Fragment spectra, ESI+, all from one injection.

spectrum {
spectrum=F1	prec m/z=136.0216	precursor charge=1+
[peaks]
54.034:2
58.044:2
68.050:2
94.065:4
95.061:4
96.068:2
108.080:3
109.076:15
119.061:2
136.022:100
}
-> Ion formula probably C7H6NS+. tR 9.4 min.

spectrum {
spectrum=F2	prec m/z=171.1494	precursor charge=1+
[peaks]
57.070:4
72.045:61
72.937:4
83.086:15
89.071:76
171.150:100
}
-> Ion C9H19N2O+, likely [M+H]+ of C9H18N2O; structure open. tR 9.8 min.
Structure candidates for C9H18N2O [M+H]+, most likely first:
3-Cyclohexyl-1,1-dimethylurea, CN(C)C(=O)NC1CCCCC1: 0.23
not listed: 0.77
Peak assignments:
57.070 C4H9+
72.045 C3H6NO+ (C6H13N lost)
83.086 C6H11+ (C3H8N2O lost)
89.071 C3H9N2O+ (C6H10 lost)
171.150 C9H19N2O+ precursor

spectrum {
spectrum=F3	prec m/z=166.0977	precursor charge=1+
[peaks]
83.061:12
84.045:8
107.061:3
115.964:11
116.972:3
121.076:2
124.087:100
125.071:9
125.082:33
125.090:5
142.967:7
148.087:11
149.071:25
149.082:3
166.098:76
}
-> Ion C8H12N3O+, likely [M+H]+ of C8H11N3O; structure open. tR 9.5 min.
Structure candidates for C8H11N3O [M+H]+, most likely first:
N-(2,5-dimethylpyrimidin-4-yl)acetamide, CC(=O)Nc1nc(C)ncc1C (in silico): 0.09
CC(=O)Nc1cnc(C)nc1C (in silico): 0.04
CC(=O)Nc1nc(C)cnc1C (in silico): 0.04
not listed: 0.83
Peak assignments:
83.061 C4H7N2+ (C4H5NO lost)
84.045 C4H6NO+ (C4H6N2 lost)
124.087 C6H10N3+ (C2H2O lost)
125.071 C6H9N2O+ (C2H3N lost)
148.087 C8H10N3+ (H2O lost)
149.071 C8H9N2O+ (NH3 lost)
166.098 C8H12N3O+ precursor

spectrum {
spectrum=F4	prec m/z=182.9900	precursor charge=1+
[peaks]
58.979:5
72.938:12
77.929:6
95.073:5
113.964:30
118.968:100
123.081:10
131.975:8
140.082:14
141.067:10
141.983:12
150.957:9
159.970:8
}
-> Likely inorganic or metal-containing ion. tR 9.4 min.

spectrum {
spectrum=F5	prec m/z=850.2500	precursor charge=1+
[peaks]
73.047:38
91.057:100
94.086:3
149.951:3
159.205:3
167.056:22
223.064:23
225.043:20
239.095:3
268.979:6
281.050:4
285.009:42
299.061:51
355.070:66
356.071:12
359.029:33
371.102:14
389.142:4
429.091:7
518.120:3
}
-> Likely siloxane background ion. tR 9.9 min.

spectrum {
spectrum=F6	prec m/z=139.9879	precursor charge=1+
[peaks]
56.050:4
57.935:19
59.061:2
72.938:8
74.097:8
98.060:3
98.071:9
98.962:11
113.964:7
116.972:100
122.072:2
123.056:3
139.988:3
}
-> Likely nickel adduct ion: NiC4H6N2+. tR 9.4 min.

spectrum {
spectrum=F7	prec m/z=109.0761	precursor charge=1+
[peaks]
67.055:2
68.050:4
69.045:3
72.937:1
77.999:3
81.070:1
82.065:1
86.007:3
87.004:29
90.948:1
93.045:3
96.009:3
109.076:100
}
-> Ion C6H9N2+, likely [M+H]+ of C6H8N2; structure open. tR 9.2 min.

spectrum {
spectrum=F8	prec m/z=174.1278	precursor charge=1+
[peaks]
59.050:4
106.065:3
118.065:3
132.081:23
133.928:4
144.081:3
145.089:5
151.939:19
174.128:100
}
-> Likely 2,2,4-Trimethyl-1,2-dihydroquinoline, CC1=CC(C)(C)Nc2ccccc21 (C12H15N, [M+H]+). tR 9.6 min.
Structure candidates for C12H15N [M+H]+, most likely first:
2,2,4-Trimethyl-1,2-dihydroquinoline, CC1=CC(C)(C)Nc2ccccc21: 0.79
not listed: 0.21
Peak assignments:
106.065 C7H8N+ (C5H8 lost)
118.065 C8H8N+ (C4H8 lost)
132.081 C9H10N+ (C3H6 lost)
144.081 C10H10N+ (C2H6 lost)
145.089 C10H11N+•
174.128 C12H16N+ precursor

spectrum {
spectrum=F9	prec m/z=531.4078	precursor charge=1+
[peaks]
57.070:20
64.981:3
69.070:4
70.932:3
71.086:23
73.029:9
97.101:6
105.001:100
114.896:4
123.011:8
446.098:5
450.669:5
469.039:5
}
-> Likely CCCCCCCCCCCCOC(=O)CCSCCC(=O)OCCCCCCC(O)CCCCC or a close isomer (C30H58O5S, [M+H]+). Class: Carboxylic acids and derivatives. tR 9.7 min.
Structure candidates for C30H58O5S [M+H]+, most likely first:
Didodecyl 3,3'-sulphinylbispropionate, CCCCCCCCCCCCOC(=O)CC[S+]([O-])CCC(=O)OCCCCCCCCCCCC: 0.30
CCCCCCCCCCCCOC(=O)CCSCCC(=O)OCCCCCCC(O)CCCCC: 0.05
CCCCCCCCCCCCOC(=O)CCSCC(O)C(=O)OCCCCCCCCCCCC: 0.04
CC(C)CCCCCCCCCOC(=O)CC[S+]([O-])CCC(=O)OCCCCCCCCCC(C)C (in silico): 0.03
CCCCCCCCCCCCOC(=O)CCSCCC(=O)OCCCCCCCCCCCCO (in silico): 0.03
not listed: 0.55
Peak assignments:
57.070 C4H9+
71.086 C5H11+
73.029 C3H5O2+
97.101 C7H13+
105.001 C3H5O2S+
123.011 C3H7O3S+

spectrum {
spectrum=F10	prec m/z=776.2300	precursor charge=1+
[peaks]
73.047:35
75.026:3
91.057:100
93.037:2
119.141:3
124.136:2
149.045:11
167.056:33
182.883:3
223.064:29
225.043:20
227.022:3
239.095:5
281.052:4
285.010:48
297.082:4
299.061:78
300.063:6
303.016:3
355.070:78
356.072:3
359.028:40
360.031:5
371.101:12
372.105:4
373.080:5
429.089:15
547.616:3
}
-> Likely siloxane background ion. tR 9.6 min.

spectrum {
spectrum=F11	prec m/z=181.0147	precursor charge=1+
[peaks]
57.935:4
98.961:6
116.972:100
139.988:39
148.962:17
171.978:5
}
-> Likely inorganic or metal-containing ion. tR 9.7 min.

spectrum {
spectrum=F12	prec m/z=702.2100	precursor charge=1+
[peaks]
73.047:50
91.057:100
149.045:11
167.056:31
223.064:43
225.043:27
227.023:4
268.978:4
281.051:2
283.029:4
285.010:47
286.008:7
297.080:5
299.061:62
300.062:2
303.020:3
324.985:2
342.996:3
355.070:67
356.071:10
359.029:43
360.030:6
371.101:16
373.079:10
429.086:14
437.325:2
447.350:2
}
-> Likely siloxane background ion. tR 9.3 min.

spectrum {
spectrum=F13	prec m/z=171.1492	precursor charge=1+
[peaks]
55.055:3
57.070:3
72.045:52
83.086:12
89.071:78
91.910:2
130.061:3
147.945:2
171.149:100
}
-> Ion C9H19N2O+, likely [M+H]+ of C9H18N2O; structure open. tR 9.3 min.
Structure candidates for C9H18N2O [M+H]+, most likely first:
3-Cyclohexyl-1,1-dimethylurea, CN(C)C(=O)NC1CCCCC1: 0.23
not listed: 0.77
Peak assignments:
55.055 C4H7+
57.070 C4H9+
72.045 C3H6NO+ (C6H13N lost)
83.086 C6H11+ (C3H8N2O lost)
89.071 C3H9N2O+ (C6H10 lost)
171.149 C9H19N2O+ precursor

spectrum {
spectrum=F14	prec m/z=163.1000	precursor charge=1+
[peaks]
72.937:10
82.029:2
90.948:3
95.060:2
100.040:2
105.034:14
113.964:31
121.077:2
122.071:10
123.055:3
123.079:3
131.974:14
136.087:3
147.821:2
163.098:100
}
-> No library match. No formula scored well. Fragments with one fitting formula: 121.077 C7H9N2+. tR 9.3 min.

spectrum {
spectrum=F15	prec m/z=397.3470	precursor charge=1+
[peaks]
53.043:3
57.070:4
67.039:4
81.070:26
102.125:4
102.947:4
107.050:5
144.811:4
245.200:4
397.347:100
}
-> Ion formula probably C28H45O+. tR 9.6 min.
Structure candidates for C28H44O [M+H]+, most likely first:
CCCCC1CCC(C2CCC3CC(c4ccc(OCC)cc4)CCC3C2)CC1: 0.14
CCCCCCOc1ccc(C(CC2CC=CCC2)C2CCC(CC)CC2)cc1: 0.04
CCCCCC1CCC(C(CC2CC=CCC2)c2ccc(OCCC)cc2)CC1: 0.03
not listed: 0.79
Peak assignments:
57.070 C4H9+
81.070 C6H9+
107.050 C7H7O+
397.347 C28H45O+ precursor

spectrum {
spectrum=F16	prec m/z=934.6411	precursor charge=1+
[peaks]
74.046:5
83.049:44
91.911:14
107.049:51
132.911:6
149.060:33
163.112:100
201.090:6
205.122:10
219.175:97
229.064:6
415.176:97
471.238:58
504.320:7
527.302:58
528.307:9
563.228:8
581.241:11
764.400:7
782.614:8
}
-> Tentatively CC(C)(C)c1cc(CCC(=O)OCC(CO)(COC(=O)CCc2cc(C(C)(C)C)c(O)c(C(C)(C)C)c2)COC(=O)CCc2cc(C(C)(C)C)c(O)c(C(C)(C)C)c2)cc(C(C)(C)C)c1O (C56H84O10, [M+NH4]+). Class: Benzene and substituted derivatives. tR 9.3 min.
Structure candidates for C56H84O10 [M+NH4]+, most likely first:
CC(C)(C)c1cc(CCC(=O)OCC(CO)(COC(=O)CCc2cc(C(C)(C)C)c(O)c(C(C)(C)C)c2)COC(=O)CCc2cc(C(C)(C)C)c(O)c(C(C)(C)C)c2)cc(C(C)(C)C)c1O: 0.65
not listed: 0.35
Peak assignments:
83.049 C5H7O+
107.049 C7H7O+
149.060 C9H9O2+
163.112 C11H15O+
205.122 C13H17O2+
219.175 C15H23O+
415.176 C23H27O7+
471.238 C27H35O7+
527.302 C31H43O7+
581.241 C32H37O10+

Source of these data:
Source: Homo sapiens
Acquired on: Q Exactive
Time: 10:00 h
Material: saliva
Extract: 80% methanol
Project: SEED - Saliva Dataset
